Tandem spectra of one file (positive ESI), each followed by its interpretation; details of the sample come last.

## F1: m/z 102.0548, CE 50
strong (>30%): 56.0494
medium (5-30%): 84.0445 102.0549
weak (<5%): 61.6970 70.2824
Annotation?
Composition C4H8NO2+; not identified further. May be an in-source fragment. Estimated probability 1.00. It comes off at 914 s.
Annotated peaks: 56.0494: C3H6N+ loss of CH2O2 | 84.0445: C4H6NO+ loss of H2O | 102.0549: C4H8NO2+ (precursor)

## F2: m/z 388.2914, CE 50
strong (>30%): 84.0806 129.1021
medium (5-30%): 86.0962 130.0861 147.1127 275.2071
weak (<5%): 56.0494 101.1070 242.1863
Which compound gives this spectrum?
Ion C18H38N5O4+, likely [M+H]+ of C18H37N5O4; structure open. Estimated probability 0.99. It comes off at 915 s.
Ranked candidates for C18H37N5O4 [M+H]+: 0.13 lysylleucyllysine, CC(C)CC(NC(=O)C(N)CCCCN)C(=O)NC(CCCCN)C(=O)O | 0.04 leucyllysyllysine, CC(C)CC(N)C(=O)NC(CCCCN)C(=O)NC(CCCCN)C(=O)O | 0.04 lysylisoleucyllysine, CCC(C)C(NC(=O)C(N)CCCCN)C(=O)NC(CCCCN)C(=O)O | 0.79 none of these
Annotated peaks: 84.0806: C5H10N+ | 86.0962: C5H12N+ | 129.1021: C6H13N2O+ | 130.0861: C6H12NO2+ | 147.1127: C6H15N2O2+ | 275.2071: C12H27N4O3+ loss of C6H11NO

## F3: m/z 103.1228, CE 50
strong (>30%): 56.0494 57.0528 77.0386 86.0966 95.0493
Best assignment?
Likely Cadaverine, NCCCCCN (C5H14N2, [M+H]+). Class: Organonitrogen compounds. This scan alone may not settle the call. Estimated probability 0.80. It comes off at 915 s.
Ranked candidates for C5H14N2 [M+H]+: 0.80 Cadaverine, NCCCCCN | 0.20 none of these
Annotated peaks: 56.0494: C3H6N+ loss of C2H9N | 86.0966: C5H12N+ loss of NH3

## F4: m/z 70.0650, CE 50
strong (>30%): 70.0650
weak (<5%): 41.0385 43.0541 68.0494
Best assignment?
Composition C4H8N+; not identified further. Estimated probability 0.99. It comes off at 916 s.
Annotated peaks: 41.0385: C3H5+ loss of CH3N | 43.0541: C3H7+ loss of HCN | 70.0650: C4H8N+ (precursor)

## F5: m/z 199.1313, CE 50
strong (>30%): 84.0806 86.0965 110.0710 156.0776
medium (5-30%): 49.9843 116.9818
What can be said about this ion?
Small ions: 110.0710 C5H8N3+. Often a marker: 110.0710 (histidine immonium); isomers are possible. The spectrum may be mixed. It comes off at 916 s.

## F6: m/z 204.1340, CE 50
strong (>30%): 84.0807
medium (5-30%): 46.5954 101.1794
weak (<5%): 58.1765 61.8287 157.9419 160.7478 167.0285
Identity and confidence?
Composition C8H18N3O3+; not identified further. Class: Carboxylic acids and derivatives. Estimated probability 0.93. It comes off at 917 s.
Ranked candidates for C8H17N3O3 [M+H]+: 0.07 GK dipeptide, NCCCCC(NC(=O)CN)C(=O)O | 0.04 lysylglycine, NCCCCC(N)C(=O)NCC(=O)O | 0.89 none of these
Annotated peaks: 84.0807: C5H10N+ loss of C3H8N2O3

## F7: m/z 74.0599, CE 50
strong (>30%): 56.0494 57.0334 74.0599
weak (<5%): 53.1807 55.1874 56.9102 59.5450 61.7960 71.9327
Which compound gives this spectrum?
Composition C3H8NO+; not identified further. Estimated probability 1.00. It comes off at 917 s.
Ranked candidates for C3H7NO [M+H]+: 0.28 2-aminoprop-2-en-1-ol, C=C(N)CO | 0.12 Propanamide, CCC(N)=O | 0.10 Aminoacetone, CC(=O)CN | 0.10 N-Methylacetamide, CNC(C)=O | 0.06 3-aminoprop-2-en-1-ol, NC=CCO | 0.34 none of these
Annotated peaks: 56.0494: C3H6N+ loss of H2O | 57.0334: C3H5O+ loss of NH3 | 74.0599: C3H8NO+ (precursor)

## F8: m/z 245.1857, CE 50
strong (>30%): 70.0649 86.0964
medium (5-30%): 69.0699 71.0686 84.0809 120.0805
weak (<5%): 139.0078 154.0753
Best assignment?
[M+H]+ of C12H24N2O3; a weak lead is H-Leu-Ile-OH, CCC(C)C(NC(=O)C(N)CC(C)C)C(=O)O or something close to it. Estimated probability 0.56. It comes off at 917 s.
Annotated peaks: 69.0699: C5H9+ loss of C7H16N2O3 | 70.0649: C4H8N+ loss of C8H17NO3 | 84.0809: C5H10N+ loss of C7H15NO3 | 86.0964: C5H12N+ loss of C7H13NO3 | 120.0805: C8H10N+ loss of C4H15NO3

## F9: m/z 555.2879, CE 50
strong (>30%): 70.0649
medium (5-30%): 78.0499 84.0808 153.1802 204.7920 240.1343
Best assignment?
Small ions: 84.0808 C5H10N+, 70.0649 C4H8N+. Often a marker: 84.0808 (lysine or pipecolate immonium), 70.0649 (proline immonium); isomers are possible. It comes off at 917 s.

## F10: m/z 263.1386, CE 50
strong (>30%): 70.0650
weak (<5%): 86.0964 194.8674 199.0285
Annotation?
Ion C14H19N2O3+, likely [M+H]+ of C14H18N2O3; structure open. Estimated probability 0.78. It comes off at 917 s.
Ranked candidates for C14H18N2O3 [M+H]+: 0.29 Prolylyphenylalanine, O=C(O)C(Cc1ccccc1)NC(=O)C1CCCN1 | 0.71 none of these
Annotated peaks: 70.0650: C4H8N+ loss of C10H11NO3 | 86.0964: C5H12N+ loss of C9H7NO3

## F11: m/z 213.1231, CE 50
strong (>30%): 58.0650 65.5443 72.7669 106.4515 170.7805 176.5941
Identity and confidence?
Composition C10H17N2O3+; not identified further. This scan alone may not settle the call. Some main peaks are unassigned, so the spectrum may be mixed. It comes off at 917 s.

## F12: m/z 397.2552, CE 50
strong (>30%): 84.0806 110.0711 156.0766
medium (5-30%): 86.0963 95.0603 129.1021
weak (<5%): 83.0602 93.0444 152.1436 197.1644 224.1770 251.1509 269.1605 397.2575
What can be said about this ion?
[M+H]+ of C18H32N6O4; a weak lead is CC(C)CC(NC(=O)C(Cc1cnc[nH]1)NC(=O)C(N)CCCCN)C(=O)O or something close to it. Estimated probability 0.53. It comes off at 917 s.
Annotated peaks: 83.0602: C4H7N2+ | 84.0806: C5H10N+ | 86.0963: C5H12N+ | 95.0603: C5H7N2+ | 110.0711: C5H8N3+ | 129.1021: C6H13N2O+ | 156.0766: C6H10N3O2+ | 269.1605: C12H21N4O3+ loss of C6H12N2O | 397.2575: C18H33N6O4+ (precursor)

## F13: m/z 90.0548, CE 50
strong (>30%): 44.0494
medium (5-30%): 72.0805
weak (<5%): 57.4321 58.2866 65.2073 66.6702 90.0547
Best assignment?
Tentatively Alanine, CC(N)C(=O)O (C3H7NO2, [M+H]+). Estimated probability 0.51. It comes off at 918 s.
Ranked candidates for C3H7NO2 [M+H]+: 0.51 Alanine, CC(N)C(=O)O | 0.13 Sarcosine, CNCC(=O)O | 0.36 none of these
Annotated peaks: 44.0494: C2H6N+ loss of CH2O2 | 90.0547: C3H8NO2+ (precursor)

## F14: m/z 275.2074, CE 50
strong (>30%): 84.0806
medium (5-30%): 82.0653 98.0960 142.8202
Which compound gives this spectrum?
Tentative composition C12H27N4O3+. Class: Carboxylic acids and derivatives. Estimated probability 0.83. It comes off at 918 s.
Annotated peaks: 82.0653: C5H8N+ loss of C7H19N3O3 | 84.0806: C5H10N+ loss of C7H17N3O3 | 98.0960: C6H12N+ loss of C6H15N3O3

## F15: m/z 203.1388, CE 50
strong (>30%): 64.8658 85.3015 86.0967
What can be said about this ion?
Ion C9H19N2O3+, likely [M+H]+ of C9H18N2O3; structure open. This scan alone may not settle the call. Estimated probability 0.93. It comes off at 919 s.
Ranked candidates for C9H18N2O3 [M+H]+: 0.22 Ala-Ile, CCC(C)C(NC(=O)C(C)N)C(=O)O | 0.04 Ala-Leu, CC(C)CC(NC(=O)C(C)N)C(=O)O | 0.74 none of these
Annotated peaks: 86.0967: C5H12N+ loss of C4H7NO3

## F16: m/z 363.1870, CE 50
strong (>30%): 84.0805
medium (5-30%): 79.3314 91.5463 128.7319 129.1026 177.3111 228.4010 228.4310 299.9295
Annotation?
Ion C14H27N4O7+, likely [M+H]+ of C14H26N4O7; structure open. Estimated probability 0.71. It comes off at 919 s.
Ranked candidates for C14H26N4O7 [M+H]+: 0.30 Lys-Ser-Glu, NCCCCC(N)C(=O)NC(CO)C(=O)NC(CCC(=O)O)C(=O)O | 0.04 Glu-Lys-Ser, NCCCCC(NC(=O)C(N)CCC(=O)O)C(=O)NC(CO)C(=O)O | 0.04 Ser-Glu-Lys, NCCCCC(NC(=O)C(CCC(=O)O)NC(=O)C(N)CO)C(=O)O | 0.03 Lys-Asp-Thr, CC(O)C(NC(=O)C(CC(=O)O)NC(=O)C(N)CCCCN)C(=O)O | 0.59 none of these
Annotated peaks: 84.0805: C5H10N+ | 129.1026: C6H13N2O+

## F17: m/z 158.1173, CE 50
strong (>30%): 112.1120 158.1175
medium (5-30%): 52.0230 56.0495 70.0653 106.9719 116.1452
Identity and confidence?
Ion C8H16NO2+, likely [M+H]+ of C8H15NO2; structure open. Estimated probability 0.81. It comes off at 919 s.
Ranked candidates for C8H15NO2 [M+H]+: 0.18 2-(ethenylamino)-4-methylpentanoic acid, C=CNC(CC(C)C)C(=O)O | 0.09 2-methyl-4-(2-methylpropyl)-1,3-oxazolidin-5-one, CC(C)CC1NC(C)OC1=O | 0.06 2-(pentylideneamino)propanoic acid, CCCCC=NC(C)C(=O)O | 0.05 C=CNC(C(=O)O)C(C)CC (in silico) | 0.62 none of these
Annotated peaks: 56.0495: C3H6N+ loss of C5H10O2 | 70.0653: C4H8N+ loss of C4H8O2 | 112.1120: C7H14N+ loss of CH2O2 | 158.1175: C8H16NO2+ (precursor)

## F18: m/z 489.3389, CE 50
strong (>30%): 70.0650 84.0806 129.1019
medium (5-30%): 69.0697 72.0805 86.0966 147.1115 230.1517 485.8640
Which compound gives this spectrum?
Ion C22H45N6O6+, likely [M+H]+ of C22H44N6O6; structure open. Estimated probability 0.89. The spectrum may be mixed. It comes off at 919 s.
Annotated peaks: 69.0697: C5H9+ | 70.0650: C4H8N+ | 72.0805: C4H10N+ | 84.0806: C5H10N+ | 86.0966: C5H12N+ | 129.1019: C6H13N2O+

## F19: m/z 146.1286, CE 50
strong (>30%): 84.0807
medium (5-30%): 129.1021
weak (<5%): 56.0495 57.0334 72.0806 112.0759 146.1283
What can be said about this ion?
Tentatively Lysinamide, NCCCCC(N)C(N)=O (C6H15N3O, [M+H]+). Estimated probability 0.67. It comes off at 919 s.
Ranked candidates for C6H15N3O [M+H]+: 0.67 Lysinamide, NCCCCC(N)C(N)=O | 0.33 none of these
Annotated peaks: 56.0495: C3H6N+ loss of C3H10N2O | 84.0807: C5H10N+ loss of CH6N2O | 129.1021: C6H13N2O+ loss of NH3 | 146.1283: C6H16N3O+ (precursor)

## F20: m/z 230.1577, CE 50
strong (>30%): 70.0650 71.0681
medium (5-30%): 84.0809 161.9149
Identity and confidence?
Composition C11H21N2O3+; not identified further. What was isolated is the M+1 isotope of that ion. Estimated probability 0.93. It comes off at 920 s.

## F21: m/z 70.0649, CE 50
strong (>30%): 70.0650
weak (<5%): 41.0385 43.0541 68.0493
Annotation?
Composition C4H8N+; not identified further. Estimated probability 0.99. It comes off at 920 s.
Annotated peaks: 41.0385: C3H5+ loss of CH3N | 43.0541: C3H7+ loss of HCN | 70.0650: C4H8N+ (precursor)

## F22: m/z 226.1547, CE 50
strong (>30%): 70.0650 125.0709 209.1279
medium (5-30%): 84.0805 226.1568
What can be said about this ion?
Ion C11H20N3O2+, likely [M+H]+ of C11H19N3O2; structure open. Class: Carboxylic acids and derivatives. Estimated probability 0.82. It comes off at 921 s.
Ranked candidates for C11H19N3O2 [M+H]+: 0.30 NCCCCC1NC(=O)C2CCCN2C1=O | 0.70 none of these
Annotated peaks: 70.0650: C4H8N+ loss of C7H12N2O2 | 84.0805: C5H10N+ loss of C6H10N2O2 | 125.0709: C6H9N2O+ loss of C5H11NO | 209.1279: C11H17N2O2+ loss of NH3 | 226.1568: C11H20N3O2+ (precursor)

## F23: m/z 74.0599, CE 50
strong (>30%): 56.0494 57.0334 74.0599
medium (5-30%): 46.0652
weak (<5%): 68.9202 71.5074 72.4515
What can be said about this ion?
Ion C3H8NO+, likely [M+H]+ of C3H7NO; structure open. Estimated probability 0.89. It comes off at 921 s.
Ranked candidates for C3H7NO [M+H]+: 0.39 Aminoacetone, CC(=O)CN | 0.09 Propanamide, CCC(N)=O | 0.03 2-aminoprop-2-en-1-ol, C=C(N)CO | 0.49 none of these
Annotated peaks: 46.0652: C2H8N+ loss of CO | 56.0494: C3H6N+ loss of H2O | 57.0334: C3H5O+ loss of NH3 | 74.0599: C3H8NO+ (precursor)

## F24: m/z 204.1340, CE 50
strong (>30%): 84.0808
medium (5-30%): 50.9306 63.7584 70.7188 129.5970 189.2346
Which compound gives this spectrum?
Composition C8H18N3O3+; not identified further. Class: Carboxylic acids and derivatives. Estimated probability 0.94. It comes off at 921 s.
Ranked candidates for C8H17N3O3 [M+H]+: 0.07 lysylglycine, NCCCCC(N)C(=O)NCC(=O)O | 0.03 GK dipeptide, NCCCCC(NC(=O)CN)C(=O)O | 0.90 none of these
Annotated peaks: 84.0808: C5H10N+ loss of C3H8N2O3

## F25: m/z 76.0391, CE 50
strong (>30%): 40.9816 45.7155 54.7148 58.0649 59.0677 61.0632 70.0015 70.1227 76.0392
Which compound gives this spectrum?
Tentative composition C2H6NO2+. Some main peaks are unassigned, so the spectrum may be mixed. It comes off at 922 s.

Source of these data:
Organism: Escherichia coli
Mass spectrometer: Thermo Orbitrap Exploris 240
Dose: 4x MIC
Time: 4 h
Material: culture supernatant
Strain: clinical isolate
Data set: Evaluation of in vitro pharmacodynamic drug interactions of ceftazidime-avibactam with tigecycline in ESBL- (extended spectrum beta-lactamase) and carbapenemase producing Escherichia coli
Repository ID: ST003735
